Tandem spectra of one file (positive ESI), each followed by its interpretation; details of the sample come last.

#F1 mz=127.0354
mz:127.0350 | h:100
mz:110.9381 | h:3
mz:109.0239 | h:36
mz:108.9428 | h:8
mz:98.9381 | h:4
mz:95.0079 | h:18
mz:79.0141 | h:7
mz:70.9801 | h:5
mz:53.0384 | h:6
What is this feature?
Probably not a sample metabolite as such: magnesium adduct ion, MgC3H7N2O2+. A better scan would help confirm this. Elutes at 1272 s.

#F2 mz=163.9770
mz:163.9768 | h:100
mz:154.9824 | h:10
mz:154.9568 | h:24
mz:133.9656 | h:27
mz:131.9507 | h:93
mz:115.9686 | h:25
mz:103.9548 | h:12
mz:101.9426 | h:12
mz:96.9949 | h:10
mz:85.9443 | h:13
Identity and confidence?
Likely inorganic or metal-containing ion. Elutes at 1249 s.

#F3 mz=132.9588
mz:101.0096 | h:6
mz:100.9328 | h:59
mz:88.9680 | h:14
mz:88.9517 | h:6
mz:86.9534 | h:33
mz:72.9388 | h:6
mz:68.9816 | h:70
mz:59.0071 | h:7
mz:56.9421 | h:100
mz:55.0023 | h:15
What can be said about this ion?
Likely inorganic or metal-containing ion. Elutes at 1233 s.

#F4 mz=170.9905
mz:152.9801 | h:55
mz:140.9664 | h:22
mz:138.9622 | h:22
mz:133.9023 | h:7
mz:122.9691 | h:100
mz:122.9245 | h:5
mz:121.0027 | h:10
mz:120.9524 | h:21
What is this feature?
Likely inorganic or metal-containing ion. Elutes at 1258 s.

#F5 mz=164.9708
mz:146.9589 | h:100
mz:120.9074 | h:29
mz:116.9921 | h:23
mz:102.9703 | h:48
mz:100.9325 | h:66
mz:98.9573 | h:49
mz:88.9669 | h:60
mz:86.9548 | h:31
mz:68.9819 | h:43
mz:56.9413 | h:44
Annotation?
Likely inorganic or metal-containing ion. Elutes at 1274 s.

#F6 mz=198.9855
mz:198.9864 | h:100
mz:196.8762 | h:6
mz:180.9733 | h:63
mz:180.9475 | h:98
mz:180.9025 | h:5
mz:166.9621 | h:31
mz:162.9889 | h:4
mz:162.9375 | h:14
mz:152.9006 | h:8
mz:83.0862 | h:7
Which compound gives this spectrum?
Likely inorganic or metal-containing ion. Elutes at 1234 s.

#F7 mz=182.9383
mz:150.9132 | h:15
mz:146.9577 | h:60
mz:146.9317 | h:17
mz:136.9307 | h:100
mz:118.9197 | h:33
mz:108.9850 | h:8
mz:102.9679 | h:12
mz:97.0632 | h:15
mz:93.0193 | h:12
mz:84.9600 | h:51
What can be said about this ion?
Likely inorganic or metal-containing ion. Elutes at 1260 s.

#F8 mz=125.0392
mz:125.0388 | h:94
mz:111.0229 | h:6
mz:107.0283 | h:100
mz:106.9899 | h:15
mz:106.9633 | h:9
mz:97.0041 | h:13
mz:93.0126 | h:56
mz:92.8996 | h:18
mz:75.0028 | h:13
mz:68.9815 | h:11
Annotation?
Probably not a sample metabolite as such: aluminium adduct ion, AlC2H10O4+. Elutes at 1254 s.

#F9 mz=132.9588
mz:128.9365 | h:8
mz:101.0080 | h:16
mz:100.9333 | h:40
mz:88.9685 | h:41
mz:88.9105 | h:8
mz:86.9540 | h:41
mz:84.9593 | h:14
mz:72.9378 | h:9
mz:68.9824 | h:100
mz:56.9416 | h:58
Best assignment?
Likely inorganic or metal-containing ion. Elutes at 1264 s.

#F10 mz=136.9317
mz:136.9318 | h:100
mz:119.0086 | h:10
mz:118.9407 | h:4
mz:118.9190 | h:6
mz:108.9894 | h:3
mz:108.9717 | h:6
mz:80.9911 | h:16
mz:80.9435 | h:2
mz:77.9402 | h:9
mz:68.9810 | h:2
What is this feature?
Likely inorganic or metal-containing ion. A better scan would help confirm this. Elutes at 1255 s.

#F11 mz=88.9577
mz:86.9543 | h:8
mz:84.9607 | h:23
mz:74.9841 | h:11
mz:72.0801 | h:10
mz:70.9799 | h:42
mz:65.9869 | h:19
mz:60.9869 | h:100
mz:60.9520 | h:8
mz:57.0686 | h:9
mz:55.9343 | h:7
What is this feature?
Likely inorganic or metal-containing ion. Elutes at 1223 s.

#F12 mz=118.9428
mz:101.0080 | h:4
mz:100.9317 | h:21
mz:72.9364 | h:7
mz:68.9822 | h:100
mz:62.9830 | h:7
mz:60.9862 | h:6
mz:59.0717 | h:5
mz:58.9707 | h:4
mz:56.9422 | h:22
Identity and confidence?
Likely inorganic or metal-containing ion. Elutes at 1276 s.

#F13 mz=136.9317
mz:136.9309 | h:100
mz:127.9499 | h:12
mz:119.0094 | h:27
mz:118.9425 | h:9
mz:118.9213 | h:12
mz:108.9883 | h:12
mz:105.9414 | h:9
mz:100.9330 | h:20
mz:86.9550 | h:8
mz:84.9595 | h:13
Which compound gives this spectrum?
Likely inorganic or metal-containing ion. A better scan would help confirm this. Elutes at 1223 s.

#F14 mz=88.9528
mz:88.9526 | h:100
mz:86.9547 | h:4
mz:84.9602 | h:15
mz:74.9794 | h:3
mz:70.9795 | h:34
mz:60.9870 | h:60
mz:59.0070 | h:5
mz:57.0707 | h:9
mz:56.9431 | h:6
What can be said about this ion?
Likely inorganic or metal-containing ion. Elutes at 1245 s.

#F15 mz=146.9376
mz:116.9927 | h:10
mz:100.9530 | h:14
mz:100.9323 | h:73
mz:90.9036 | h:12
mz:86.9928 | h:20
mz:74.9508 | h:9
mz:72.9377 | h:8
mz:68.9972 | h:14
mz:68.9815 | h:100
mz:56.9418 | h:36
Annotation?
Likely inorganic or metal-containing ion. Elutes at 1224 s.

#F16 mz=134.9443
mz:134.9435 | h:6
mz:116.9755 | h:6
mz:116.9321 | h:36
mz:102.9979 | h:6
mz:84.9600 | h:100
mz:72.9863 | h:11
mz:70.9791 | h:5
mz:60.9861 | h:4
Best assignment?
Likely inorganic or metal-containing ion. Elutes at 1264 s.

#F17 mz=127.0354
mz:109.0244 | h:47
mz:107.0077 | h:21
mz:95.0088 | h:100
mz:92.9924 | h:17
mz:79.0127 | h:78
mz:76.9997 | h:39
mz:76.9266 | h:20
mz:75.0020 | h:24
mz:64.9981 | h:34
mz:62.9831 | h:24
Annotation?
Probably not a sample metabolite as such: magnesium adduct ion, MgC3H7N2O2+. Elutes at 1241 s.

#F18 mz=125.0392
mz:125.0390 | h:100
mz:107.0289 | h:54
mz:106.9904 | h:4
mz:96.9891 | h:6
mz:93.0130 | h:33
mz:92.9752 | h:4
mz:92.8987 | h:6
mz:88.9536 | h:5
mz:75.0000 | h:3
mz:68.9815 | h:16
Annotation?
Probably not a sample metabolite as such: aluminium adduct ion, AlC2H10O4+. Elutes at 1224 s.

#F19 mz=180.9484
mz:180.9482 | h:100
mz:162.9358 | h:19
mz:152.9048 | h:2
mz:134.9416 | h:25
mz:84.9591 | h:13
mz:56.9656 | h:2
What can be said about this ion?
Likely inorganic or metal-containing ion. Elutes at 1272 s.

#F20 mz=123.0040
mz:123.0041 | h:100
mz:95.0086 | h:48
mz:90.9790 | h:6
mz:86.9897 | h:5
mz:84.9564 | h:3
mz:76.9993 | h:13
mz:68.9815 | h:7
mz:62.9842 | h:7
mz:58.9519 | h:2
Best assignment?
Likely inorganic or metal-containing ion. A better scan would help confirm this. Elutes at 1239 s.

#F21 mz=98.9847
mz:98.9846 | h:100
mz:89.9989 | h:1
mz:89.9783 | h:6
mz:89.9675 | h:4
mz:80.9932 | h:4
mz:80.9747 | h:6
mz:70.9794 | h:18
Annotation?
Likely inorganic or metal-containing ion. Elutes at 1251 s.

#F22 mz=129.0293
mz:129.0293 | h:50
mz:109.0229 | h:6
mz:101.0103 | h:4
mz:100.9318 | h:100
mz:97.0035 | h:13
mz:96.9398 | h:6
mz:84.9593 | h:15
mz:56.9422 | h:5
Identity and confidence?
Likely inorganic or metal-containing ion. Elutes at 1246 s.

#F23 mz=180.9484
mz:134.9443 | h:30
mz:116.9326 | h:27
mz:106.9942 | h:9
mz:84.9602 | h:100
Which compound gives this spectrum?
Likely inorganic or metal-containing ion. Elutes at 1240 s.

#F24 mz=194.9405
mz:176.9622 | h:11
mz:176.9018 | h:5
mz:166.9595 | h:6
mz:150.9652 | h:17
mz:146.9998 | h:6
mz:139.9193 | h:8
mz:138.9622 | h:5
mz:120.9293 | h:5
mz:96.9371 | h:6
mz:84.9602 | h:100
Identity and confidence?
Likely inorganic or metal-containing ion. Elutes at 1263 s.

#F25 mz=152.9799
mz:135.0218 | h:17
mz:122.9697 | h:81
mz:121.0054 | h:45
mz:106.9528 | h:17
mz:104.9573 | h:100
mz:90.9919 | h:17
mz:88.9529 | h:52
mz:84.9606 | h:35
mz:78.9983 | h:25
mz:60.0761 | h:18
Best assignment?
Likely inorganic or metal-containing ion. Elutes at 1226 s.

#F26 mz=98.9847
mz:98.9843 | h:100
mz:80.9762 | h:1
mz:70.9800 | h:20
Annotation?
Likely inorganic or metal-containing ion. A better scan would help confirm this. Elutes at 1220 s.

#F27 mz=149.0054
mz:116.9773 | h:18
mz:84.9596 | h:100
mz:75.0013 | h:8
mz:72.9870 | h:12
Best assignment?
Likely inorganic or metal-containing ion. Elutes at 1248 s.

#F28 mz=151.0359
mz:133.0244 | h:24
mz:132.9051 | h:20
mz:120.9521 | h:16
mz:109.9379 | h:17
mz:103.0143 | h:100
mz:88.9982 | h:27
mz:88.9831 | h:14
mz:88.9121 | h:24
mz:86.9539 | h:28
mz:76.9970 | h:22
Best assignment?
Tentative formulas, best first: C3H7N2O5+, score 0.37. Neutral losses: H2O to 133.0244. Elutes at 1240 s.

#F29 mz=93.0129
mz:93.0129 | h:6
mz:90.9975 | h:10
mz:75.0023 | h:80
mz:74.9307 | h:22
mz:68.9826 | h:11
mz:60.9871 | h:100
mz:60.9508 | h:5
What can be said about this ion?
Tentative composition CH5N2OS+. Another ion of the same compound would help confirm this. Some main peaks are unassigned, so the spectrum may be mixed. Elutes at 1252 s.

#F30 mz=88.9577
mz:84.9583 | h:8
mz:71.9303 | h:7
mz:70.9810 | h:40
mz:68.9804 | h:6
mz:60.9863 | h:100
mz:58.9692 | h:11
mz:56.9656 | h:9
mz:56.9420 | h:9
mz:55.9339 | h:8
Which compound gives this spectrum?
Likely inorganic or metal-containing ion. Elutes at 1259 s.

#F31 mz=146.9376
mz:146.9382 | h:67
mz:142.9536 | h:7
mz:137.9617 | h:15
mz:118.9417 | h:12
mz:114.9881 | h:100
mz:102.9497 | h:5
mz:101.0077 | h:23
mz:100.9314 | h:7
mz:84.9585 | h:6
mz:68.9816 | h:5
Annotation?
Likely inorganic or metal-containing ion. Elutes at 1257 s.

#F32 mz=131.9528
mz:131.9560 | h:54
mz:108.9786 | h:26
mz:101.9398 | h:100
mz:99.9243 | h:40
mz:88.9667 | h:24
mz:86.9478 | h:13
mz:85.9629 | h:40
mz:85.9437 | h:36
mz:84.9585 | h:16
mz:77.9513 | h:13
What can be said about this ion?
Likely inorganic or metal-containing ion. Elutes at 1245 s.

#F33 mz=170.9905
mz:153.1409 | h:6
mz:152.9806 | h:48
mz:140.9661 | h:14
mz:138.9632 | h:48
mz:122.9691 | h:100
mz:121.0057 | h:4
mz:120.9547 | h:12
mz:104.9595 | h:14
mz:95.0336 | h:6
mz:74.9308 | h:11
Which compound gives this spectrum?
Likely inorganic or metal-containing ion. Elutes at 1227 s.

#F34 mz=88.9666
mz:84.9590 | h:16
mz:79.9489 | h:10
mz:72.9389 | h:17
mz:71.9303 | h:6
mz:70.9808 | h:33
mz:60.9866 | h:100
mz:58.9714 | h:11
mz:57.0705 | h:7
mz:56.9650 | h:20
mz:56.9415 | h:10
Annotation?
Likely inorganic or metal-containing ion. Elutes at 1270 s.

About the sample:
Source: Mus musculus
Mass spectrometer: 6545 Q-TOF LC/MS
This injection: extract: chloroform-methanol-water (1:3:1); health: healthy; latitude and longitude as deposited: 40.00 N, 83.02 W; material: bronchoalveolar lavage fluid; treatment: no ARDS, untreated
Title: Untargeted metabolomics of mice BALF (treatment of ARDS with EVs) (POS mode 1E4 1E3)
